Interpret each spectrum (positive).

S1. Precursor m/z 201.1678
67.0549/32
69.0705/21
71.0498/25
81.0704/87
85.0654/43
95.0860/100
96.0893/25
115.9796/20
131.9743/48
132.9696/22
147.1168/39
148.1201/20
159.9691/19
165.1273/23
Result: Composition C11H22NO2+; not identified further. The selected precursor is its M+1 isotope peak. Estimated probability 0.94. tR 3.4 min.

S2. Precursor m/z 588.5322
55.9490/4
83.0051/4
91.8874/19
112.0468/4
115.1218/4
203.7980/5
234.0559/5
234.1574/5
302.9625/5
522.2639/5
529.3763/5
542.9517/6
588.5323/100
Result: Composition C36H71NNaO3+; not identified further. Another ion of the same compound would help confirm this. tR 7.2 min.

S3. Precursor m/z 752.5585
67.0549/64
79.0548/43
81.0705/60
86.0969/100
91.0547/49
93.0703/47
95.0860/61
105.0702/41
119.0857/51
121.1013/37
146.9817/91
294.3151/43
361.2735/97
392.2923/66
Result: Composition C43H79NO7P+; not identified further. Class: Glycerophospholipids. This scan alone may not settle the call. Estimated probability 0.96. tR 8.3 min.
Peak assignments: 67.0549: C5H7+; 79.0548: C6H7+; 81.0705: C6H9+; 86.0969: C5H12N+; 91.0547: C7H7+; 93.0703: C7H9+; 95.0860: C7H11+; 105.0702: C8H9+; 119.0857: C9H11+; 121.1013: C9H13+; 361.2735: C23H37O3+; 392.2923: C20H43NO4P+

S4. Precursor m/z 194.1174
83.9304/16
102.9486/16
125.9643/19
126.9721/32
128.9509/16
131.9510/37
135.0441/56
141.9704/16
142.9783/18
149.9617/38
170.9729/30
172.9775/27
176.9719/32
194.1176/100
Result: Reads as inorganic or metal-containing ion. This scan alone may not settle the call. Estimated probability 0.78. tR 9.9 min.

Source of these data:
MS platform: Q Exactive
Study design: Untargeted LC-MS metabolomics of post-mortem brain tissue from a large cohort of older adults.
Run type: blank
Study: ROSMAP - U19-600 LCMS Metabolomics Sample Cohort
Keywords: brain
